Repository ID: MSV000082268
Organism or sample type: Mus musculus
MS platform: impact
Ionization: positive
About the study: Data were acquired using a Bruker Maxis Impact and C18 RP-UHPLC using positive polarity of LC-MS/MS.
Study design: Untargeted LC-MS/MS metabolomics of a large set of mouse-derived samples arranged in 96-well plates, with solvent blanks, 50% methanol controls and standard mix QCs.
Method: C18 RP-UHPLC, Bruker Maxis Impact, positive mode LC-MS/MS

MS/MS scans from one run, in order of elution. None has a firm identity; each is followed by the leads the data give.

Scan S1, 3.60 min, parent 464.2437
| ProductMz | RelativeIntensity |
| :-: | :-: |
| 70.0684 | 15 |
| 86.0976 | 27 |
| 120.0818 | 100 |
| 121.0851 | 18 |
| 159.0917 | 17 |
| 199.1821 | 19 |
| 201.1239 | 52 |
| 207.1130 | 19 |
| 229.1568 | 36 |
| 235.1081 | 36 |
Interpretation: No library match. No formula scored well. Fragments with one fitting formula: 86.0976 C5H12N+. Commonly read as 86.0976 (leucine or isoleucine immonium), though other structures fit.

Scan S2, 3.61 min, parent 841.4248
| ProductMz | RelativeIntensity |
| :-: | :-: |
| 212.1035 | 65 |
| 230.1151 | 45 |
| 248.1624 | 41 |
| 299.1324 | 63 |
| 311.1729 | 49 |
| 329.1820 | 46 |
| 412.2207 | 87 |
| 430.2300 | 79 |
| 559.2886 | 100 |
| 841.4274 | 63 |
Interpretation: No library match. No formula scored well.

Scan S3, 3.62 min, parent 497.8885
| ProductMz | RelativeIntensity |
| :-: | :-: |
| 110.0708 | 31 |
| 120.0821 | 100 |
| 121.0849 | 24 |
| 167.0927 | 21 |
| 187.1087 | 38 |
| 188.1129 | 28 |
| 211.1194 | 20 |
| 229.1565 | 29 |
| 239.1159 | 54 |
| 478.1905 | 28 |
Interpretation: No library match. No formula scored well.

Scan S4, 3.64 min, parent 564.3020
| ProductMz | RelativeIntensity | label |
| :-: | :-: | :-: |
| 120.0816 | 100 |  |
| 155.0823 | 33 | C7H11N2O2+ |
| 159.0933 | 27 | C10H11N2+ |
| 171.1140 | 18 | C8H15N2O2+ |
| 175.1082 | 23 | C7H15N2O3+ |
| 249.1248 | 76 | C13H17N2O3+ |
| 277.1190 | 68 | C14H17N2O4+ |
| 297.1255 | 17 | C17H17N2O3+ |
| 302.1510 | 31 | C16H20N3O3+ |
| 451.1996 | 47 | C24H27N4O5+ |
Interpretation: C27H42N5O8+; most likely C27H41N5O8 as [M+H]+. No structure assigned. This scan alone may not settle the call. (p = 0.86).
Structure candidates for C27H41N5O8 [M+H]+, most likely first: CC(C)CC(NC(=O)C(CCC(=O)O)NC(=O)C(N)Cc1ccccc1)C(=O)NCC(=O)NC(C(=O)O)C(C)C (in silico) 0.10; other 0.90

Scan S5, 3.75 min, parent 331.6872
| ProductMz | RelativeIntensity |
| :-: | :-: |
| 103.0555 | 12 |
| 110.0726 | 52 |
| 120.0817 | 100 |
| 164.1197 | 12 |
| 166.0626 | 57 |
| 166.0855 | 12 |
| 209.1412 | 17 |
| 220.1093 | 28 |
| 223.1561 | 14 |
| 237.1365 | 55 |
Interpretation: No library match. No formula scored well. Fragments with one fitting formula: 103.0555 C8H7+.

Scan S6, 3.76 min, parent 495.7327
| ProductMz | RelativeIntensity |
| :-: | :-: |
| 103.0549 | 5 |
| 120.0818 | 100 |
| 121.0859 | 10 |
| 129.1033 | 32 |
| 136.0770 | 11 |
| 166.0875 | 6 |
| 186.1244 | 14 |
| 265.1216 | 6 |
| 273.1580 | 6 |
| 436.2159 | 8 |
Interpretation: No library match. No formula scored well. Fragments with one fitting formula: 136.0770 C8H10NO+, 129.1033 C6H13N2O+, 103.0549 C8H7+.

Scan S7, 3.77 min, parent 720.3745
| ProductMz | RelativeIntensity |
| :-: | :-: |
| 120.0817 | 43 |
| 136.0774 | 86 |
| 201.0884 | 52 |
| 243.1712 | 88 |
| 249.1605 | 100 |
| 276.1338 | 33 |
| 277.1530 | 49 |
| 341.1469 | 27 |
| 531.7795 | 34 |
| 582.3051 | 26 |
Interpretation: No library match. No formula scored well. Fragments with one fitting formula: 136.0774 C8H10NO+. Commonly read as 136.0774 (tyrosine immonium), though other structures fit.

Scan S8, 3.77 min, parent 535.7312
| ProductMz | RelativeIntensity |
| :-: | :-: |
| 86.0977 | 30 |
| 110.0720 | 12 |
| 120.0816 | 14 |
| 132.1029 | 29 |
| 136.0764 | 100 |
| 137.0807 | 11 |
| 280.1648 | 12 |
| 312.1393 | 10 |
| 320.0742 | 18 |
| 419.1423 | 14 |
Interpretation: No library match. No formula scored well. Fragments with one fitting formula: 86.0977 C5H12N+. Commonly read as 86.0977 (leucine or isoleucine immonium), though other structures fit.

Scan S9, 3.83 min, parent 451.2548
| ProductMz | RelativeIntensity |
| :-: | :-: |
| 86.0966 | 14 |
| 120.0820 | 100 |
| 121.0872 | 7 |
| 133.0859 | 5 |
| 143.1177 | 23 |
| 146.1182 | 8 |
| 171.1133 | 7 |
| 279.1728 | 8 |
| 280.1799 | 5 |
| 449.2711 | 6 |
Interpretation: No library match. No formula scored well. Fragments with one fitting formula: 86.0966 C5H12N+.

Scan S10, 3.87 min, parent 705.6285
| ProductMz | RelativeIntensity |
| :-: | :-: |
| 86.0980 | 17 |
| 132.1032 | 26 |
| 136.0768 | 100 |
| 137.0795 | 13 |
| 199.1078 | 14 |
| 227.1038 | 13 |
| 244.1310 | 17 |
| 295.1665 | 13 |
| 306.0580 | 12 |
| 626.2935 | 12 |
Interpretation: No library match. No formula scored well. Fragments with one fitting formula: 132.1032 C6H14NO2+, 86.0980 C5H12N+. Commonly read as 86.0980 (leucine or isoleucine immonium), though other structures fit.

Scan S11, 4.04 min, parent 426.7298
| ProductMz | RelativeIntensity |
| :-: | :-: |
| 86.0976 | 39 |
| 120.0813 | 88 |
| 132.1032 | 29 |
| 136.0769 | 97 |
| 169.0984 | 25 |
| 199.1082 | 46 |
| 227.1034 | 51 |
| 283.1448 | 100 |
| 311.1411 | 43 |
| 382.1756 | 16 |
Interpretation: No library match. No formula scored well. Fragments with one fitting formula: 136.0769 C8H10NO+, 132.1032 C6H14NO2+, 86.0976 C5H12N+. Commonly read as 136.0769 (tyrosine immonium), 86.0976 (leucine or isoleucine immonium), though other structures fit.

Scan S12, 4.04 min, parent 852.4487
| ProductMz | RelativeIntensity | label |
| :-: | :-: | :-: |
| 227.1036 | 53 |  |
| 283.1450 | 18 | C17H19N2O2+ |
| 298.1399 | 16 |  |
| 311.1389 | 21 |  |
| 340.1873 | 36 | C16H26N3O5+ |
| 471.2819 | 100 |  |
| 472.2850 | 28 |  |
| 542.3184 | 24 |  |
| 721.3535 | 12 |  |
| 852.4485 | 21 | C43H62N7O11+ precursor |
Interpretation: Best ion formula, uncertain: C43H62N7O11+. (p = 0.69)

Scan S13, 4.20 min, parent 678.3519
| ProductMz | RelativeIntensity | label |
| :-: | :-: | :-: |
| 136.0748 | 10 |  |
| 159.0923 | 41 |  |
| 235.1450 | 13 |  |
| 272.1765 | 16 |  |
| 337.2531 | 29 | C24H33O+ |
| 449.2190 | 10 |  |
| 462.2683 | 100 |  |
| 463.2693 | 24 |  |
| 464.2683 | 10 |  |
| 480.2790 | 9 |  |
Interpretation: [M+H]+ of C32H55NO12S; a weak lead is CC(CCC(=O)NCCS(=O)(=O)O)C1CCC2C3C(O)CC4CC(OC5OC(CO)C(O)C(O)C5O)CCC4(C)C3CC(O)C12C or something close to it. (p = 0.52).
Structure candidates for C32H55NO12S [M+H]+, most likely first: CC(CCC(=O)NCCS(=O)(=O)O)C1CCC2C3C(O)CC4CC(OC5OC(CO)C(O)C(O)C5O)CCC4(C)C3CC(O)C12C 0.18; other 0.82

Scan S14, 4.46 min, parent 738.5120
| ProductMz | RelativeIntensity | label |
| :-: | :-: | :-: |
| 155.0826 | 23 | C7H11N2O2+ |
| 199.1812 | 16 | C11H23N2O+ |
| 227.1759 | 21 | C12H23N2O2+ |
| 268.1678 | 36 | C13H22N3O3+ |
| 353.2583 | 10 |  |
| 381.2474 | 9 | C14H33N6O6+ |
| 399.2618 | 100 | C19H35N4O5+ |
| 400.2626 | 18 |  |
| 512.3444 | 19 |  |
| 738.5134 | 11 | C37H68N7O8+ precursor |
Interpretation: C37H68N7O8+; most likely C37H67N7O8 as [M+H]+. No structure assigned. (p = 0.86)

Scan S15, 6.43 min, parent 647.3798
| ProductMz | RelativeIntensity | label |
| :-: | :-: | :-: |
| 151.0777 | 5 |  |
| 471.3450 | 100 | C28H48NaO4+ |
| 472.3497 | 29 |  |
| 473.3472 | 5 |  |
| 647.3788 | 21 | C34H56NaO10+ precursor |
Interpretation: C34H56NaO10+; most likely C34H56O10 as [M+Na]+. No structure assigned. (p = 0.87)

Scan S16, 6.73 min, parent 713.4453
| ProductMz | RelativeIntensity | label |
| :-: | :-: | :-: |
| 371.1589 | 1 | C14H27O11+ |
| 710.4772 | 1 |  |
| 713.4443 | 100 | C36H66NaO12+ precursor |
Interpretation: C36H66NaO12+; most likely C36H66O12 as [M+Na]+. No structure assigned. This ion alone may not settle the call. (p = 0.84)
